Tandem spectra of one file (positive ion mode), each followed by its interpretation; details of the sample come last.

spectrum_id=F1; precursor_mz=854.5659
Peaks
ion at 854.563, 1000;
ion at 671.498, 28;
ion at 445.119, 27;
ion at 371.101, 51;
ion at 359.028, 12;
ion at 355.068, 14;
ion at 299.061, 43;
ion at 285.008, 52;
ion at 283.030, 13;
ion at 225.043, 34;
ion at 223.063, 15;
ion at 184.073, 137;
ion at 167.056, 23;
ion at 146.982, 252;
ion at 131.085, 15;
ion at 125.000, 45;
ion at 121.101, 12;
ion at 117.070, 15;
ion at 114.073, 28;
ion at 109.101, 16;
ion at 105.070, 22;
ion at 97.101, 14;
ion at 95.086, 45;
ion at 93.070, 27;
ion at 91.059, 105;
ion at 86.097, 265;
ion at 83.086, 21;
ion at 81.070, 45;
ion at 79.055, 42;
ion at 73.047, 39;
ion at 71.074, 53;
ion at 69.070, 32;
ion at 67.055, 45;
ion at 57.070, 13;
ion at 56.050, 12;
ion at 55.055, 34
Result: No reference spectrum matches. No confident formula. Low-mass fragments fit 117.070 C9H9+, 109.101 C8H13+, 105.070 C8H9+, 97.101 C7H13+, 95.086 C7H11+, 93.070 C7H9+, 86.097 C5H12N+, 83.086 C6H11+, 81.070 C6H9+, 79.055 C6H7+, 69.070 C5H9+, 67.055 C5H7+. Retention time: 15.4 min.

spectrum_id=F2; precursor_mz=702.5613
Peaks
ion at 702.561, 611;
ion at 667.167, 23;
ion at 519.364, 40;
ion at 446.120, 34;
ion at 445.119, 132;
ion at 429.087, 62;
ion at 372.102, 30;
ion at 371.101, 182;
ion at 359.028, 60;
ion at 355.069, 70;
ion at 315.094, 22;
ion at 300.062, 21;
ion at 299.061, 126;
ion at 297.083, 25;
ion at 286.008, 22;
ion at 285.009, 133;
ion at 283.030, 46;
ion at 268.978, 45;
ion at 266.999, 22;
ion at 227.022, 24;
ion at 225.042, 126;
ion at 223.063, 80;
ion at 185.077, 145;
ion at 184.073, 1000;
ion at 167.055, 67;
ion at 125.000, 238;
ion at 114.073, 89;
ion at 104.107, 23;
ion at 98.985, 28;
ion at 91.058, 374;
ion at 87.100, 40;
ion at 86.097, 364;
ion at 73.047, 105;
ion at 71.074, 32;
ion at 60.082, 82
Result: Likely the lipid SM 34:2;O2 (C39H77N2O6P, [M+H]+). What was isolated is the M+1 isotope of that ion. Retention time: 15.3 min.

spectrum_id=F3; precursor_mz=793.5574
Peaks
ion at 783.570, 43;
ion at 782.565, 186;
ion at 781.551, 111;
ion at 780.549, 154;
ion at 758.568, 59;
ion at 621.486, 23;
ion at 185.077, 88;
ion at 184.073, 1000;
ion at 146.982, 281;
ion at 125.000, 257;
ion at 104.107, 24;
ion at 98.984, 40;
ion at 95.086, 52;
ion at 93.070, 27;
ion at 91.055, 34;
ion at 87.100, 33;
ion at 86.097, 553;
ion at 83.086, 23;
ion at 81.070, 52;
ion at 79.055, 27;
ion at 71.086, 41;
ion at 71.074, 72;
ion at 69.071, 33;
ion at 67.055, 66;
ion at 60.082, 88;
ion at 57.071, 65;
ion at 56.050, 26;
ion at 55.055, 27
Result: Tentative composition C45H79NO8P+. Retention time: 15.3 min.

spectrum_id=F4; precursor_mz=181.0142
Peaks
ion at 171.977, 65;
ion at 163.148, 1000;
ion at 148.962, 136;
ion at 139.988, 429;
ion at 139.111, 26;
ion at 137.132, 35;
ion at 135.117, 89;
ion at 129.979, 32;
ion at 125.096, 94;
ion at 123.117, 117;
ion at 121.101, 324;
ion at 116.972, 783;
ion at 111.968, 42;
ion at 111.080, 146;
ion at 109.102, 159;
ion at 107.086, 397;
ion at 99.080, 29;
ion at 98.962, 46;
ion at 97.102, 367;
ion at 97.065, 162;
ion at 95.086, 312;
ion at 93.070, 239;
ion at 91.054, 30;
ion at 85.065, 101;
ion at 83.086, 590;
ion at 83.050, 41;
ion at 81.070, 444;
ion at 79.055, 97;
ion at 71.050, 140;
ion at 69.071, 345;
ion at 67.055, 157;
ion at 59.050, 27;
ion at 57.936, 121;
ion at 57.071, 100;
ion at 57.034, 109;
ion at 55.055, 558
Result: Reads as inorganic or metal-containing ion. A better scan would help confirm this. Retention time: 15.3 min.

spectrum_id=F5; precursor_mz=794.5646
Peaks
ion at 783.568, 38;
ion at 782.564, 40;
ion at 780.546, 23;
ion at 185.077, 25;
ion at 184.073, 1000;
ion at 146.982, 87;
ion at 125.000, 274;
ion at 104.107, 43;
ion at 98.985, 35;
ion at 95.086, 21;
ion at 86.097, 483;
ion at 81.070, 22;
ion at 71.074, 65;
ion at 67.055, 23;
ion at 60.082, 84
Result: Tentative composition C45H81NO8P+. Retention time: 15.3 min.
Assigned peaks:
  184.073: C5H15NO4P+
  125.000: C2H6O4P+
  104.107: C5H14NO+
  86.097: C5H12N+
  60.082: C3H10N+

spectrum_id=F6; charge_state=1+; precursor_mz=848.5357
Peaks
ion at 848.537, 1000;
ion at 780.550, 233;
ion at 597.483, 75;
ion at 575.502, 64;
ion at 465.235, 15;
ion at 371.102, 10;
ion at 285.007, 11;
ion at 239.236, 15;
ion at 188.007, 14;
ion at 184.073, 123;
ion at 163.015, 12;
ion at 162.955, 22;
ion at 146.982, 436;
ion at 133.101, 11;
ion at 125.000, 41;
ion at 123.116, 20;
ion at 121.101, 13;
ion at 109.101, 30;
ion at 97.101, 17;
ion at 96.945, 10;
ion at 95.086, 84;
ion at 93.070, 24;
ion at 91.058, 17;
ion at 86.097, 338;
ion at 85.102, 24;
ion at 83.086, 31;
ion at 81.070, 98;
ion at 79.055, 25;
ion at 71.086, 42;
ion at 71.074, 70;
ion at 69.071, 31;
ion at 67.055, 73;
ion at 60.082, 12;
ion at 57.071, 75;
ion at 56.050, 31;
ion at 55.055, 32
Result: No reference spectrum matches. No confident formula. Low-mass fragments fit 109.101 C8H13+, 95.086 C7H11+, 93.070 C7H9+, 86.097 C5H12N+, 85.102 C6H13+, 83.086 C6H11+, 81.070 C6H9+, 79.055 C6H7+, 71.086 C5H11+. Retention time: 15.4 min.

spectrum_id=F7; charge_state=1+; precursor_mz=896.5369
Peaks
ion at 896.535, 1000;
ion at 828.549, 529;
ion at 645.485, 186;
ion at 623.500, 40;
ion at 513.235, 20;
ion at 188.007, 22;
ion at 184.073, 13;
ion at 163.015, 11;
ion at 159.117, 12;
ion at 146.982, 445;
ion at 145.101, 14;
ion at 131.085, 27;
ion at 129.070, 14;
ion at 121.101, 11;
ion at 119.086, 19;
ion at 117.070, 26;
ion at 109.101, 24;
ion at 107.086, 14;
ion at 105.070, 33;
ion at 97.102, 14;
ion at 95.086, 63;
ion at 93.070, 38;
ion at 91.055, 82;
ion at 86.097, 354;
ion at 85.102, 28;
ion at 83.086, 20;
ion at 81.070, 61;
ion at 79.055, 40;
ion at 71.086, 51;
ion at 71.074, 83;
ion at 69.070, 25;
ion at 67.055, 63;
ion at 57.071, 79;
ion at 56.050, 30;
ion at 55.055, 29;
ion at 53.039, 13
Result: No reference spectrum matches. No confident formula. Low-mass fragments fit 131.085 C10H11+, 105.070 C8H9+, 95.086 C7H11+, 93.070 C7H9+, 91.055 C7H7+, 86.097 C5H12N+, 85.102 C6H13+, 81.070 C6H9+, 79.055 C6H7+, 71.086 C5H11+. Retention time: 15.4 min.

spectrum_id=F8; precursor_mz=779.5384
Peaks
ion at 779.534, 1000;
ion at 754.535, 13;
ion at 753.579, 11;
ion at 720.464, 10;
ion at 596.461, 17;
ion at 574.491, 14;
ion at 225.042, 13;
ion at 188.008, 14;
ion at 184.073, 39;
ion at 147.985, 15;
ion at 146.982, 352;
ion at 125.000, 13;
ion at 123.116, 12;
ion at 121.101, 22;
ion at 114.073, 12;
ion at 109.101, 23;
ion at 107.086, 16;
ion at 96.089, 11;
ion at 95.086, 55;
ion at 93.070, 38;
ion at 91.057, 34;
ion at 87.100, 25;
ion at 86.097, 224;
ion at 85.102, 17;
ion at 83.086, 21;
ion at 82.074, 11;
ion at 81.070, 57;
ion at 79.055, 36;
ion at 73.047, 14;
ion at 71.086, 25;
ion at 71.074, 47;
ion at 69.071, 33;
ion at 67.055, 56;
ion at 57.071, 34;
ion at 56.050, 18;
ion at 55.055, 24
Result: Likely the lipid PC 34:3 (C42H78NO8P, [M+Na]+). What was isolated is the M+1 isotope of that ion. Retention time: 15.4 min.

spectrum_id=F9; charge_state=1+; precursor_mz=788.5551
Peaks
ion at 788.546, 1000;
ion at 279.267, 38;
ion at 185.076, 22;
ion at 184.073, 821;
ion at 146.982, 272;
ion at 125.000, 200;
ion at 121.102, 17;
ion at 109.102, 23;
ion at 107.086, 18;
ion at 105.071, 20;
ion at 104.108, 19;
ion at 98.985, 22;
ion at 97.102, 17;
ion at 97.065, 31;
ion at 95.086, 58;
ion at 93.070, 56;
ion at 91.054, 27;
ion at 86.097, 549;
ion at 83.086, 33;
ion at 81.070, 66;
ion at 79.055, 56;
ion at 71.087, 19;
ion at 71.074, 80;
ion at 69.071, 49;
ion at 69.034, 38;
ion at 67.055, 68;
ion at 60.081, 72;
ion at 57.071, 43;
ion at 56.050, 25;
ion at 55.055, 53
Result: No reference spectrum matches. No confident formula. Low-mass fragments fit 95.086 C7H11+, 93.070 C7H9+, 86.097 C5H12N+, 81.070 C6H9+, 79.055 C6H7+, 67.055 C5H7+. Retention time: 15.4 min.

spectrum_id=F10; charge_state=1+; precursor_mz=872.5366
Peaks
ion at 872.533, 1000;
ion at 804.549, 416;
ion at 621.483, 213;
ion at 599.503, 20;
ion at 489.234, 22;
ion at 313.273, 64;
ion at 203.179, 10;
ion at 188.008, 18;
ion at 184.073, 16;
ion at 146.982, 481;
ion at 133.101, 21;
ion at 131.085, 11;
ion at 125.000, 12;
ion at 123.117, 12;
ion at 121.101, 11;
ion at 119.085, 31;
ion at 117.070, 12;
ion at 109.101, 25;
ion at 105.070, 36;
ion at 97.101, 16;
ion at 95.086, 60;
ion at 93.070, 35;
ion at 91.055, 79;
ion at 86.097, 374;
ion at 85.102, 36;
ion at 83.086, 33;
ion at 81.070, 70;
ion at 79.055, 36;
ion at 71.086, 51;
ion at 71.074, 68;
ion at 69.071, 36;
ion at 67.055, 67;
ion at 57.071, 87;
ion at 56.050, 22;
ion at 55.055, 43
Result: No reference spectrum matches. No confident formula. Low-mass fragments fit 119.085 C9H11+, 109.101 C8H13+, 105.070 C8H9+, 95.086 C7H11+, 93.070 C7H9+, 91.055 C7H7+, 86.097 C5H12N+, 85.102 C6H13+, 83.086 C6H11+, 81.070 C6H9+, 79.055 C6H7+, 71.086 C5H11+, 67.055 C5H7+. Retention time: 15.4 min.

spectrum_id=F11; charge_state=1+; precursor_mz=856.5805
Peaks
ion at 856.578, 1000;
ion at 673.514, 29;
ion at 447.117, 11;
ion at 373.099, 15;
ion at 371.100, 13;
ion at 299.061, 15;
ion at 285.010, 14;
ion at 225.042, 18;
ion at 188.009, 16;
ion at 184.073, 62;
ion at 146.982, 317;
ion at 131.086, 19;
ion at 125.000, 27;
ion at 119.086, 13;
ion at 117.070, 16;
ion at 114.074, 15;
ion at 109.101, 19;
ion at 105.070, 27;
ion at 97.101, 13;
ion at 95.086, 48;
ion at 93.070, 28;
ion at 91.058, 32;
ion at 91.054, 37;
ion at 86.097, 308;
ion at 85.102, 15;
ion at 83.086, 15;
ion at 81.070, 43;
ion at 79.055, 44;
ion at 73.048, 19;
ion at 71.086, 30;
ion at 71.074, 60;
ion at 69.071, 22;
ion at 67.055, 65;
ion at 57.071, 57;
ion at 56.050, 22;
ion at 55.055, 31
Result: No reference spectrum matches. No confident formula. Low-mass fragments fit 131.086 C10H11+, 117.070 C9H9+, 109.101 C8H13+, 105.070 C8H9+, 95.086 C7H11+, 93.070 C7H9+, 91.054 C7H7+, 86.097 C5H12N+, 81.070 C6H9+, 79.055 C6H7+, 71.086 C5H11+, 69.071 C5H9+, 67.055 C5H7+. Retention time: 15.3 min.

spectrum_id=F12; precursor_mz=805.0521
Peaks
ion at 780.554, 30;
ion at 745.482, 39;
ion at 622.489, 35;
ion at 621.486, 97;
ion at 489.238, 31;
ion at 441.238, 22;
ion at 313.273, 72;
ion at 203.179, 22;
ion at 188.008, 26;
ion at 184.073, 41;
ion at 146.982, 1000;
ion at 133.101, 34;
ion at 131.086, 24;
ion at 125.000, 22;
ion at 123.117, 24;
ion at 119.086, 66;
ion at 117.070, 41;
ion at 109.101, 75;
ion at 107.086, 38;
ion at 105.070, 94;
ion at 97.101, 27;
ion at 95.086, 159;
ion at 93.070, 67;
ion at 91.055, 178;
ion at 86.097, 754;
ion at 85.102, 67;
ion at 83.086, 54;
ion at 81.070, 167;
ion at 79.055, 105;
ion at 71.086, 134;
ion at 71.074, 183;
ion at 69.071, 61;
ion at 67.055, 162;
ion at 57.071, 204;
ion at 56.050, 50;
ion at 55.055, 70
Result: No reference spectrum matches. No confident formula. Low-mass fragments fit 119.086 C9H11+, 109.101 C8H13+, 105.070 C8H9+, 95.086 C7H11+, 93.070 C7H9+, 91.055 C7H7+, 86.097 C5H12N+, 85.102 C6H13+, 83.086 C6H11+, 81.070 C6H9+, 79.055 C6H7+, 71.086 C5H11+, 69.071 C5H9+. Retention time: 15.4 min.

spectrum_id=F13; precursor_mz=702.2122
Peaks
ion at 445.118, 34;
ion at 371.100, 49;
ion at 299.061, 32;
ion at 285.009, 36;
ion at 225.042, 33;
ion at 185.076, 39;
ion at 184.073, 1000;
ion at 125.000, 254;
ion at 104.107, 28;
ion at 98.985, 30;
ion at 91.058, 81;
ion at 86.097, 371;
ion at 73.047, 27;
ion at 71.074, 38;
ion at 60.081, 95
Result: Reads as siloxane background ion. A better scan would help confirm this. Retention time: 15.2 min.

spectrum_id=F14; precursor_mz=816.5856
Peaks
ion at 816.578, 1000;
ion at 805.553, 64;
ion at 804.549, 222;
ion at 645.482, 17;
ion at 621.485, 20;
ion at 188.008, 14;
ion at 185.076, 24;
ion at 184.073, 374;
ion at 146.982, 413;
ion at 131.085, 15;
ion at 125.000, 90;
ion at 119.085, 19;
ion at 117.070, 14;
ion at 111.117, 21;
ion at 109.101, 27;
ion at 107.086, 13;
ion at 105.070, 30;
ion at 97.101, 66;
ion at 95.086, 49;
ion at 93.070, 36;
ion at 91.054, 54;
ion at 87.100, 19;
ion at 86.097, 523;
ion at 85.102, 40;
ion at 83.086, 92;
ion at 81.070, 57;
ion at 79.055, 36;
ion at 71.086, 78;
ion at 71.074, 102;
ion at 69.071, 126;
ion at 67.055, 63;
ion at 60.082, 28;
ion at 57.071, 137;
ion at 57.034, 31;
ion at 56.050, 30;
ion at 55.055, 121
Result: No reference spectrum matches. No confident formula. Low-mass fragments fit 109.101 C8H13+, 105.070 C8H9+, 97.101 C7H13+, 95.086 C7H11+, 93.070 C7H9+, 91.054 C7H7+, 86.097 C5H12N+, 85.102 C6H13+, 83.086 C6H11+, 81.070 C6H9+, 79.055 C6H7+, 71.086 C5H11+, 69.071 C5H9+, 67.055 C5H7+. Retention time: 15.4 min.

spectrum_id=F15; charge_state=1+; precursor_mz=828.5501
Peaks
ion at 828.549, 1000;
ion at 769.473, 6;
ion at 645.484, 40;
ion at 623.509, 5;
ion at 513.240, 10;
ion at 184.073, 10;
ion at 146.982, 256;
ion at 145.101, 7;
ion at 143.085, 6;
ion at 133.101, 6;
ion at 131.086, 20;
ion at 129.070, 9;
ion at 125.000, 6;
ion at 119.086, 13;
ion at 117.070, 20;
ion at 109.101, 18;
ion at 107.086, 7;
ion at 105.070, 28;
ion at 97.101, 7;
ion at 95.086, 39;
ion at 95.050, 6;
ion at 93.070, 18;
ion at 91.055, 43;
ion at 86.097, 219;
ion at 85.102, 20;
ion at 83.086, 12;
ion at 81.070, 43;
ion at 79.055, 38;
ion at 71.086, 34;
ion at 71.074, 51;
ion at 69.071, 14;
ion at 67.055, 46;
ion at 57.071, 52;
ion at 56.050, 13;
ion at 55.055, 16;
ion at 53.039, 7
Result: Likely the lipid PC 38:6 (C46H80NO8P, [M+Na]+). Retention time: 15.3 min.
Assigned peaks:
  828.549: C46H80NNaO8P+ precursor
  645.484: C34H71NaO7P+
  146.982: C2H5NaO4P+
  131.086: C10H11+
  119.086: C9H11+
  117.070: C9H9+
  109.101: C8H13+
  105.070: C8H9+
  95.086: C7H11+
  93.070: C7H9+
  91.055: C7H7+
  86.097: C5H12N+
  85.102: C6H13+
  83.086: C6H11+
  81.070: C6H9+
  79.055: C6H7+
  71.086: C5H11+
  69.071: C5H9+
  67.055: C5H7+
  57.071: C4H9+
  56.050: C3H6N+
  55.055: C4H7+

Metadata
Source: Homo sapiens
Study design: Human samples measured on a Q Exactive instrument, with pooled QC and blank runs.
Method: Q Exactive
Title: data grenoble-08-06-2020-blabla
